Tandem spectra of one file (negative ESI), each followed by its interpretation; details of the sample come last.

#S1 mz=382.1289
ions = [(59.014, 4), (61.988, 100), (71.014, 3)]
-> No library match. Ranked ion formulas (unconfirmed): C21H20NO6- (score 0.38, explains 90%). Energy setting: 27.5.

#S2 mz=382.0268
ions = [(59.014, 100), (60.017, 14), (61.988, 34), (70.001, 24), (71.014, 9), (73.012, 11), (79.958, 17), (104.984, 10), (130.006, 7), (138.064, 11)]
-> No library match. No formula scored well. Fragments with one fitting formula: 71.014 C3H3O2-, 59.014 C2H3O2-. Energy setting: 27.5.

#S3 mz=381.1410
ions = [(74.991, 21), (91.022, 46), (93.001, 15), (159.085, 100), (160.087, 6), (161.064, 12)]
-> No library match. Ranked ion formulas (unconfirmed): C19H26ClN2O2S- (score 0.42, explains 75%). Energy setting: 27.5.

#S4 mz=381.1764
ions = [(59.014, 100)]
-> Tentative composition C16H29O10-. Energy setting: 27.5.
Annotated peaks: 59.014 C2H3O2-
Structure candidates for C14H26O8 [M+CH3COO]-, most likely first: COC1CC(OC2C(C)OC(O)C(O)C2OC)OC(C)C1O (0.13); COC1CC(O)OC(C)C1OC1OC(C)C(O)C(OC)C1O (0.06); CC(=O)OCCOCCOCCOCCOCCOC(C)=O (0.05); something else (0.76)

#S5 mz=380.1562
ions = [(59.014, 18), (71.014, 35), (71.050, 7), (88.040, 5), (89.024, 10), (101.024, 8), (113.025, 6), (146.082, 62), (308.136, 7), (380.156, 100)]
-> Likely CC(C)(COC1OC(CO)C(O)C(O)C1O)C(O)C(=O)NCCC(=O)O or a close isomer (C15H27NO10, [M-H]-). Likely class: Fatty Acyls. Energy setting: 27.5.
Annotated peaks: 380.156 C15H26NO10- (precursor); 308.136 C12H22NO8- loss of C3H4O2; 146.082 C6H12NO3-; 113.025 C5H5O3-; 101.024 C4H5O3-; 89.024 C3H5O3-; 88.040 C3H6NO2-; 71.050 C4H7O-; 71.014 C3H3O2-; 59.014 C2H3O2-
Structure candidates for C15H27NO10 [M-H]-, most likely first: CC(C)(COC1OC(CO)C(O)C(O)C1O)C(O)C(=O)NCCC(=O)O (0.71); something else (0.29)

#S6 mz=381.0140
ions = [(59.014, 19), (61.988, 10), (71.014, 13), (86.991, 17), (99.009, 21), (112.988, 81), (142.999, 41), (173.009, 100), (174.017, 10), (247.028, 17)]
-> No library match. No formula scored well. Fragments with one fitting formula: 142.999 C5H3O5-, 99.009 C4H3O3-, 71.014 C3H3O2-, 59.014 C2H3O2-. Energy setting: 27.5.

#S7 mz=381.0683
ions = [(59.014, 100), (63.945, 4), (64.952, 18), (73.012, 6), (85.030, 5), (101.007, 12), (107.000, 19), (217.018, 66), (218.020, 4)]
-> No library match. Ranked ion formulas (unconfirmed): C14H21O8S2- (score 0.33, explains 92%); C17H18ClN2O4S- (score 0.15, explains 72%). Fragments with one fitting formula: 59.014 C2H3O2-. Energy setting: 27.5.

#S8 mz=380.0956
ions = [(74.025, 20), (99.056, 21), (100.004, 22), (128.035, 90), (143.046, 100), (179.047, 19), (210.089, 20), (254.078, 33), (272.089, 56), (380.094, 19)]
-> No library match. Ranked ion formulas (unconfirmed): C13H22N3O6S2- (score 0.64, explains 100%). Top candidate: [M-H]- of C13H23N3O6S2. Under C13H22N3O6S2-: fragments: 272.089 C10H14N3O6-, 254.078 C10H12N3O5-, 210.089 C9H12N3O3-, 179.047 C8H7N2O3-, 143.046 C5H7N2O3-, 128.035 C5H6NO3-, 100.004 C3H2NO3-, 99.056 C4H7N2O-, 74.025 C2H4NO2-. Energy setting: 27.5.

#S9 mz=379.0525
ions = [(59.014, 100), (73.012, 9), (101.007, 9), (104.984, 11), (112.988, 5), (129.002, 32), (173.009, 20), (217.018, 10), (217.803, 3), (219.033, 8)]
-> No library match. Ranked ion formulas (unconfirmed): C14H19O8S2- (score 0.21, explains 79%). Fragments with one fitting formula: 59.014 C2H3O2-. Energy setting: 27.5.

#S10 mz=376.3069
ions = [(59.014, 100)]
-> Tentative composition C20H42NO5-. Energy setting: 27.5.
Annotated peaks: 59.014 C2H3O2-

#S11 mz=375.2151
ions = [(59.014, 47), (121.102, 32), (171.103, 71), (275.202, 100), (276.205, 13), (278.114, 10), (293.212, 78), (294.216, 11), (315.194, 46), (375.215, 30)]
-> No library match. No formula scored well. Mass differences fit C2H4O2 to 315.194. Fragments with one fitting formula: 171.103 C9H15O3-, 121.102 C9H13-, 59.014 C2H3O2-. Energy setting: 27.5.

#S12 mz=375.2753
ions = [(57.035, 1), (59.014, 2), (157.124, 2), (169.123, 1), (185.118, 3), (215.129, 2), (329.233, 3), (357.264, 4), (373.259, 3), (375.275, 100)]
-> The ion is C20H39O6-. Energy setting: 27.5.
Annotated peaks: 375.275 C20H39O6- (precursor); 329.233 C18H33O5- loss of C2H6O; 215.129 C11H19O4- loss of C9H20O2; 185.118 C10H17O3- loss of C10H22O3; 169.123 C10H17O2-; 157.124 C9H17O2-; 59.014 C2H3O2-; 57.035 C3H5O-

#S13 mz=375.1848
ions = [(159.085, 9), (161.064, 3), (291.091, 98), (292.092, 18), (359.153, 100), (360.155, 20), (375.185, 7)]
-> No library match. Ranked ion formulas (unconfirmed): C20H28N2O3P- (score 0.35, explains 56%); C21H28ClN2O2- (score 0.13, explains 56%). Energy setting: 27.5.

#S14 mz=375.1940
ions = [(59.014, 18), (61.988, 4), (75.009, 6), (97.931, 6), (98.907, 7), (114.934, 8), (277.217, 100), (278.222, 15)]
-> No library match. Ranked ion formulas (unconfirmed): C18H32O6P- (score 0.65, explains 48%). Top candidate: [M-H]- of C18H33O6P. Under C18H32O6P-: assigned ions: 277.217 C18H29O2-, 75.009 C2H3O3-, 59.014 C2H3O2-. Mass differences fit H3PO4 to 277.217. Energy setting: 27.5.

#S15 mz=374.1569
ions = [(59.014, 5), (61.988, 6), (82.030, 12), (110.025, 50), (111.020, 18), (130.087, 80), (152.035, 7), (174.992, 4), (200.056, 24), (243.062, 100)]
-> Tentative composition C15H24N3O8-. Energy setting: 27.5.
Annotated peaks: 243.062 C9H11N2O6- loss of C6H13NO2; 200.056 C8H10NO5- loss of C7H14N2O3; 152.035 C7H6NO3-; 130.087 C6H12NO2-; 111.020 C4H3N2O2-; 110.025 C5H4NO2-; 82.030 C4H4NO-; 59.014 C2H3O2-

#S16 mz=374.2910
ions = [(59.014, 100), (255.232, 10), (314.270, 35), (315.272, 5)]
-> Tentative composition C20H40NO5-. Energy setting: 27.5.
Annotated peaks: 314.270 C18H36NO3- loss of C2H4O2; 59.014 C2H3O2-

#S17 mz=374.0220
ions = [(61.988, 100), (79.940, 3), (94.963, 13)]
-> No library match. Ranked ion formulas (unconfirmed): C10H16NO10S2- (score 0.77, explains 89%); C13H13ClN3O6S- (score 0.08, explains 60%). Energy setting: 27.5.

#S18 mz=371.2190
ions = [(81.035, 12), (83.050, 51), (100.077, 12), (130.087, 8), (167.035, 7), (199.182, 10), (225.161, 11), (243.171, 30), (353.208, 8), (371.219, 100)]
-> [M-H]- of C18H32N2O6; best candidate, uncertain: O=C(O)CCCCC(=O)NCCCCCCNC(=O)CCCCC(=O)O. Energy setting: 27.5.
Annotated peaks: 371.219 C18H31N2O6- (precursor); 353.208 C18H29N2O5- loss of H2O; 243.171 C12H23N2O3- loss of C6H8O3; 225.161 C12H21N2O2- loss of C6H10O4; 199.182 C11H23N2O- loss of C7H8O5; 167.035 C8H7O4-; 130.087 C6H12NO2-; 100.077 C5H10NO-; 83.050 C5H7O-; 81.035 C5H5O-
Structure candidates for C18H32N2O6 [M-H]-, most likely first: O=C(O)CCCCC(=O)NCCCCCCNC(=O)CCCCC(=O)O (0.59); something else (0.41)

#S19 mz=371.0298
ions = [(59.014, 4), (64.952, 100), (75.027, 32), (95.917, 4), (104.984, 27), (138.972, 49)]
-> Likely inorganic or metal-containing ion. Energy setting: 27.5.

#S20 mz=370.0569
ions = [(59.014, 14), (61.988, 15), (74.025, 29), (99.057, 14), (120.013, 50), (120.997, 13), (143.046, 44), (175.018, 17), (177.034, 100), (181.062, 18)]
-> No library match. No formula scored well. Fragments with one fitting formula: 143.046 C5H7N2O3-, 99.057 C4H7N2O-, 74.025 C2H4NO2-, 59.014 C2H3O2-. Commonly read as 74.025 (glycinate), though other structures fit. Energy setting: 27.5.

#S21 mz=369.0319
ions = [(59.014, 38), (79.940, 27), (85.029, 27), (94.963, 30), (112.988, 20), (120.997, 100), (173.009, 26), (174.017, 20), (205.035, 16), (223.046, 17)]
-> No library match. No formula scored well. Fragments with one fitting formula: 85.029 C4H5O2-, 59.014 C2H3O2-. Energy setting: 27.5.

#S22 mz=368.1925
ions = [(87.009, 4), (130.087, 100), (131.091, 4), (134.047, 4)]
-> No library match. Ranked ion formulas (unconfirmed): C15H30NO9- (score 0.84, explains 67%). Fragments with one fitting formula: 130.087 C6H12NO2-. Energy setting: 27.5.

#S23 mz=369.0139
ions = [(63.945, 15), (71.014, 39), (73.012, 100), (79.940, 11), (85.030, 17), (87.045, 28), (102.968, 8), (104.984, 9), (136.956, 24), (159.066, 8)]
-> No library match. Ranked ion formulas (unconfirmed): C15H14ClN2O3S2- (score 0.14, explains 80%). Fragments with one fitting formula: 159.066 C7H11O4-, 87.045 C4H7O2-, 85.030 C4H5O2-, 71.014 C3H3O2-. Energy setting: 27.5.

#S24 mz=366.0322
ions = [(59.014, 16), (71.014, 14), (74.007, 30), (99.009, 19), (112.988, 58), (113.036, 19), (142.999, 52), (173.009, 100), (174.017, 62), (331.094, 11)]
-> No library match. Ranked ion formulas (unconfirmed): C12H16NO8S2- (score 0.39, explains 84%). Fragments with one fitting formula: 142.999 C5H3O5-, 113.036 C4H5N2O2-, 99.009 C4H3O3-, 71.014 C3H3O2-, 59.014 C2H3O2-. Energy setting: 27.5.

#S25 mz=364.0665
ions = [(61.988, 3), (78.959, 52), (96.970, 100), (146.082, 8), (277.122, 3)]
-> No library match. No formula scored well. Fragments with one fitting formula: 146.082 C6H12NO3-. Energy setting: 27.5.

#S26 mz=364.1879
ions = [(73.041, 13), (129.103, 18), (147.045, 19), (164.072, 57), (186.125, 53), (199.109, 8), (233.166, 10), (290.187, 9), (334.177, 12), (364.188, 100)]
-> Tentatively Ser-Leu-Phe, CC(C)CC(NC(=O)C(N)CO)C(=O)NC(Cc1ccccc1)C(=O)O or a related isomer (C18H27N3O5, [M-H]-). Likely class: Polypeptides. Energy setting: 27.5.
Annotated peaks: 364.188 C18H26N3O5- (precursor); 334.177 C17H24N3O4- loss of CH2O; 290.187 C16H24N3O2- loss of C2H2O3; 233.166 C14H21N2O- loss of C4H5NO4; 199.109 C9H15N2O3- loss of C9H11NO2; 186.125 C8H16N3O2- loss of C10H10O3; 164.072 C9H10NO2-; 147.045 C9H7O2-; 129.103 C6H13N2O-; 73.041 C2H5N2O-
Structure candidates for C18H27N3O5 [M-H]-, most likely first: Ser-Leu-Phe, CC(C)CC(NC(=O)C(N)CO)C(=O)NC(Cc1ccccc1)C(=O)O (0.26); Ser-Ile-Phe, CCC(C)C(NC(=O)C(N)CO)C(=O)NC(Cc1ccccc1)C(=O)O (0.04); something else (0.70)

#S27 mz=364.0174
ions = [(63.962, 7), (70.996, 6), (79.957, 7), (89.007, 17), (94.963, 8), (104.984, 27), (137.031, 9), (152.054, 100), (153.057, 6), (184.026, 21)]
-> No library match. Ranked ion formulas (unconfirmed): C12H14NO8S2- (score 0.58, explains 87%). Top candidate: [M-H]- of C12H15NO8S2. Under C12H14NO8S2-: peaks explained: 152.054 C8H10NS-, 94.963 CH3OS2-, 89.007 C3H5OS-, 70.996 C3H3S-. Energy setting: 27.5.

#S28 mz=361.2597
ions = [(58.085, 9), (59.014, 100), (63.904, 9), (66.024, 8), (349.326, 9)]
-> C19H37O6-; most likely C19H38O6 as [M-H]-. No structure assigned. Energy setting: 27.5.
Annotated peaks: 59.014 C2H3O2-

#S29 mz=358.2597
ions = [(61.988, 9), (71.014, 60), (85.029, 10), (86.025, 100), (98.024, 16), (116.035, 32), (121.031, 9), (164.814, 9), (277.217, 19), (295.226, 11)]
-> Tentative composition C19H36NO5-. Energy setting: 27.5.
Annotated peaks: 116.035 C4H6NO3-; 98.024 C4H4NO2-; 86.025 C3H4NO2-; 85.029 C4H5O2-; 71.014 C3H3O2-

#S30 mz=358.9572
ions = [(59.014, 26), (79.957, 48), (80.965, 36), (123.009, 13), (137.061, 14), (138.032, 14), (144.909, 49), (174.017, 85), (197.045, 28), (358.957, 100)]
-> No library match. No formula scored well. Fragments with one fitting formula: 59.014 C2H3O2-. Energy setting: 27.5.

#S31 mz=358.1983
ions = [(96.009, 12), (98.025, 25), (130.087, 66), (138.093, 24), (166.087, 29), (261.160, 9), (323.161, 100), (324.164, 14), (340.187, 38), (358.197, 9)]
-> Tentatively Asp-Ile-Leu, CCC(C)C(NC(=O)C(N)CC(=O)O)C(=O)NC(CC(C)C)C(=O)O or a related isomer (C16H29N3O6, [M-H]-). Likely class: Polypeptides. Energy setting: 27.5.
Annotated peaks: 358.197 C16H28N3O6- (precursor); 340.187 C16H26N3O5- loss of H2O; 323.161 C16H23N2O5- loss of H2O + NH3; 166.087 C9H12NO2- loss of C7H16N2O4; 138.093 C8H12NO-; 130.087 C6H12NO2-; 98.025 C4H4NO2-; 96.009 C4H2NO2-
Structure candidates for C16H29N3O6 [M-H]-, most likely first: Asp-Ile-Leu, CCC(C)C(NC(=O)C(N)CC(=O)O)C(=O)NC(CC(C)C)C(=O)O (0.08); Asp-Ile-Ile, CCC(C)C(NC(=O)C(NC(=O)C(N)CC(=O)O)C(C)CC)C(=O)O (0.06); Asp-Leu-Ile, CCC(C)C(NC(=O)C(CC(C)C)NC(=O)C(N)CC(=O)O)C(=O)O (0.06); something else (0.80)

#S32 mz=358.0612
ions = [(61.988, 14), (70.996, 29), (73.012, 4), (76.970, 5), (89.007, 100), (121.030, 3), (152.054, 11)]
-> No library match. Ranked ion formulas (unconfirmed): C14H16NO8S- (score 0.12, explains 85%). Energy setting: 27.5.

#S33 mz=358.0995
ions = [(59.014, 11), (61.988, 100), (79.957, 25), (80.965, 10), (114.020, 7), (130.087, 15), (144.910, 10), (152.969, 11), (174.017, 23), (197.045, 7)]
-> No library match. Ranked ion formulas (unconfirmed): C12H24NO7S2- (score 0.11, explains 74%). Fragments with one fitting formula: 130.087 C6H12NO2-, 114.020 C4H4NO3-, 59.014 C2H3O2-. Energy setting: 27.5.

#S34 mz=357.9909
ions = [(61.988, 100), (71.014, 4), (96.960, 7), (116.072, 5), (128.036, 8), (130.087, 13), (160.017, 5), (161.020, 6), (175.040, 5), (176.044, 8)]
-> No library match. Ranked ion formulas (unconfirmed): C9H12NO10S2- (score 0.31, explains 67%). Fragments with one fitting formula: 130.087 C6H12NO2-, 128.036 C5H6NO3-. Energy setting: 27.5.

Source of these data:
Study organism: Allium macrostemon
MS platform: Q Exactive
Study: Reference metabolome of Allium macrostemon, several tissues, redundant spectra removed
